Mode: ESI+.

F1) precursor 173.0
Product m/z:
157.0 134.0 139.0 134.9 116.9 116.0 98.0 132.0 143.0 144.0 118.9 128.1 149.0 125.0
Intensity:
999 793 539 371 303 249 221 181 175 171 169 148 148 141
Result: Reads as inorganic or metal-containing ion. Estimated probability 0.65. Elutes at 2.3 min.

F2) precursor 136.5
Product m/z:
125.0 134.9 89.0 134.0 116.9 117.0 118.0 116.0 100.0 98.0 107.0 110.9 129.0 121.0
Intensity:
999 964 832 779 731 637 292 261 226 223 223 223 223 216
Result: Reads as inorganic or metal-containing ion. Estimated probability 0.80. Elutes at 2.0 min.

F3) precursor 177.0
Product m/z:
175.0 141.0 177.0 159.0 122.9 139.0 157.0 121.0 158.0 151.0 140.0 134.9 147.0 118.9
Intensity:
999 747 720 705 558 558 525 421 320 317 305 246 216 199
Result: Reads as inorganic or metal-containing ion. Estimated probability 0.80. Elutes at 2.0 min.

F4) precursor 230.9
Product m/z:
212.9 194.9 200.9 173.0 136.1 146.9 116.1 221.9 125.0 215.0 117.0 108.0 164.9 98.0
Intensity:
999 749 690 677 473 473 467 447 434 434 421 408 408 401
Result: Reads as inorganic or metal-containing ion. Estimated probability 0.65. Elutes at 2.0 min.

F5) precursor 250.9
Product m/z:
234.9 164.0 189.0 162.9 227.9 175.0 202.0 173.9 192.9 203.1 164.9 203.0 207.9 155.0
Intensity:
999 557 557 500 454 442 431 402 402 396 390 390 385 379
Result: Reads as inorganic or metal-containing ion. Estimated probability 0.65. Elutes at 2.4 min.

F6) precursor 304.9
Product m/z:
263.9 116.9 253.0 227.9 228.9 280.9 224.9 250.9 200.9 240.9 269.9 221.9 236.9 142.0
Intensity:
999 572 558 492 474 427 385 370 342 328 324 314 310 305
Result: Reads as inorganic or metal-containing ion. Estimated probability 0.65. Elutes at 2.1 min.

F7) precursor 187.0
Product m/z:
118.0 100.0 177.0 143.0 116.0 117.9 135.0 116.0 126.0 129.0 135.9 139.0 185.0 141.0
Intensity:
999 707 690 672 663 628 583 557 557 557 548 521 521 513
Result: Reads as inorganic or metal-containing ion. Estimated probability 0.65. Elutes at 2.0 min.

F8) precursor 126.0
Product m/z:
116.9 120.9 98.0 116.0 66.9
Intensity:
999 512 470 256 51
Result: Reads as inorganic or metal-containing ion. Estimated probability 0.80. Elutes at 2.2 min.

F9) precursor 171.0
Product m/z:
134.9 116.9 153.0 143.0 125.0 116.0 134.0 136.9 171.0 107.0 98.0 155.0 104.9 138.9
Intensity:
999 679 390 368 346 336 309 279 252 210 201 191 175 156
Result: Reads as inorganic or metal-containing ion. Estimated probability 0.65. Elutes at 2.3 min.

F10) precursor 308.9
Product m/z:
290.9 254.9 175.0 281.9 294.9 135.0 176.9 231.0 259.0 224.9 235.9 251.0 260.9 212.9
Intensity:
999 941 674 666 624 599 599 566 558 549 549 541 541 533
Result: Reads as inorganic or metal-containing ion. Estimated probability 0.65. Elutes at 2.3 min.

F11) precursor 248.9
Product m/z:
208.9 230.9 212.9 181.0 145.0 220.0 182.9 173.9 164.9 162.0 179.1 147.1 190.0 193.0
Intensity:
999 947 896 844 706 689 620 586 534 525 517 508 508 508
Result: Reads as inorganic or metal-containing ion. Estimated probability 0.65. Elutes at 1.8 min.

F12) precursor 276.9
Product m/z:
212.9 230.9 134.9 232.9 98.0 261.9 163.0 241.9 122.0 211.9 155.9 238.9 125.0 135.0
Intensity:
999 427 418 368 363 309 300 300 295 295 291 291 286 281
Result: Reads as inorganic or metal-containing ion. Estimated probability 0.65. Elutes at 2.4 min.

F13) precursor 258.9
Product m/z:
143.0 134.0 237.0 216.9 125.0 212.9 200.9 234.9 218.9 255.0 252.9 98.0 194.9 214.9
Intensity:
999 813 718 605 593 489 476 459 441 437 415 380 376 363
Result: Reads as inorganic or metal-containing ion. Estimated probability 0.65. Elutes at 2.0 min.

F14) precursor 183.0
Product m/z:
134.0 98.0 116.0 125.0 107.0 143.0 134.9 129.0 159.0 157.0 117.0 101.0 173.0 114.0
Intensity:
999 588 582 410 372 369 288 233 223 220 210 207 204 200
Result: Reads as inorganic or metal-containing ion. Estimated probability 0.65. Elutes at 1.7 min.

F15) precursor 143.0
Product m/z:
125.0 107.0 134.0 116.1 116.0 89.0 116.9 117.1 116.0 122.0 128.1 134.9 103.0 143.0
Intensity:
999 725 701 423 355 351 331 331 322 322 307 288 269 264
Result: Reads as inorganic or metal-containing ion. Estimated probability 0.65. Elutes at 1.8 min.

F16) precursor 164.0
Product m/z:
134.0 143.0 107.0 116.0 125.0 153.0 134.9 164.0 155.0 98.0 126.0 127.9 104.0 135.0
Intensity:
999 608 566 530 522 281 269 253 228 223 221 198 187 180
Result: Reads as inorganic or metal-containing ion. Estimated probability 0.80. Elutes at 1.8 min.

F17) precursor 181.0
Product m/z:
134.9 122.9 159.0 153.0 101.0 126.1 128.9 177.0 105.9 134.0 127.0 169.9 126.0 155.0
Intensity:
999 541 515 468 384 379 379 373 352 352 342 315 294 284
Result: Reads as inorganic or metal-containing ion. Estimated probability 0.65. Elutes at 2.4 min.

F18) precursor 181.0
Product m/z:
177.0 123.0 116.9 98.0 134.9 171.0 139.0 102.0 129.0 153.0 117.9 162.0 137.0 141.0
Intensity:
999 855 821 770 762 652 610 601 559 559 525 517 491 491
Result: Reads as inorganic or metal-containing ion. Estimated probability 0.65. Elutes at 1.8 min.

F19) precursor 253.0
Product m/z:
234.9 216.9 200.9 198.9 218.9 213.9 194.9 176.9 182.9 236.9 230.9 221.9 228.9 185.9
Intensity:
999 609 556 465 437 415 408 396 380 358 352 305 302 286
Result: Reads as inorganic or metal-containing ion. Estimated probability 0.65. Elutes at 2.4 min.

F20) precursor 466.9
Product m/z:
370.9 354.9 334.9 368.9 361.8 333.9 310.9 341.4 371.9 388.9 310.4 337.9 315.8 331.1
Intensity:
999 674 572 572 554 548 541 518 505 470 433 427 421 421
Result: Reads as inorganic or metal-containing ion. Estimated probability 0.65. Elutes at 1.9 min.

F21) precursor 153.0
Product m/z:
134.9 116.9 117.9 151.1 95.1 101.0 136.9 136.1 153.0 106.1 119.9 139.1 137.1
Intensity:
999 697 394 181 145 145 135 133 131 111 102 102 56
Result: Reads as inorganic or metal-containing ion. Estimated probability 0.80. Elutes at 1.9 min.

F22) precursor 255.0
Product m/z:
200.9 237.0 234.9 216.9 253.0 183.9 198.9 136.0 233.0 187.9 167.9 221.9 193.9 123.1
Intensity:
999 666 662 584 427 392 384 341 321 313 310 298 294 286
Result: Reads as inorganic or metal-containing ion. Estimated probability 0.65. Elutes at 1.8 min.

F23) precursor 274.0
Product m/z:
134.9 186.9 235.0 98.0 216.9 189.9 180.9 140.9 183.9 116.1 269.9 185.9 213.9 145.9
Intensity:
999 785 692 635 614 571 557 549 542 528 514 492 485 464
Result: Reads as inorganic or metal-containing ion. Estimated probability 0.65. Elutes at 2.1 min.

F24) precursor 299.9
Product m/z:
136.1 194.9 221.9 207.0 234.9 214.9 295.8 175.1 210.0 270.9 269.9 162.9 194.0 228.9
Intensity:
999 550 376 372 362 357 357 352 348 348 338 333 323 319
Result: Reads as inorganic or metal-containing ion. Estimated probability 0.65. Elutes at 2.4 min.

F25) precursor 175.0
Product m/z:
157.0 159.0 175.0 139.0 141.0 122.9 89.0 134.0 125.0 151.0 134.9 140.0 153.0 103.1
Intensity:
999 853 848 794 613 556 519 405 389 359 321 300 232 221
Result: Reads as inorganic or metal-containing ion. Estimated probability 0.80. Elutes at 2.1 min.

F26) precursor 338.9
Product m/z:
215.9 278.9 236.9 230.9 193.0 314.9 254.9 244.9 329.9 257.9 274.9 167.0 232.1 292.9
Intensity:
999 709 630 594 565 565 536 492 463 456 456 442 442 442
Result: Reads as inorganic or metal-containing ion. Estimated probability 0.65. Elutes at 1.8 min.

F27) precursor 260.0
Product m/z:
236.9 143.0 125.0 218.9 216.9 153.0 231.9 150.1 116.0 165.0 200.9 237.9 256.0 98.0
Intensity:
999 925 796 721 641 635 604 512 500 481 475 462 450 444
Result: Reads as inorganic or metal-containing ion. Estimated probability 0.65. Elutes at 2.1 min.

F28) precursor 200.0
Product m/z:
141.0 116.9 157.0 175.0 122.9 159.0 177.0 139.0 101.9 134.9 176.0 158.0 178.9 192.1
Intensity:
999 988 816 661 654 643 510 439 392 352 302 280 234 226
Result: Reads as inorganic or metal-containing ion. Estimated probability 0.65. Elutes at 1.8 min.

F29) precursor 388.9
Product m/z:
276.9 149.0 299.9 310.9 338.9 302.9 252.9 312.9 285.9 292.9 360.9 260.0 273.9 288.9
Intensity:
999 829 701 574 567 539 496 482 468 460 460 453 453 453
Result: Reads as inorganic or metal-containing ion. Estimated probability 0.65. Elutes at 2.0 min.
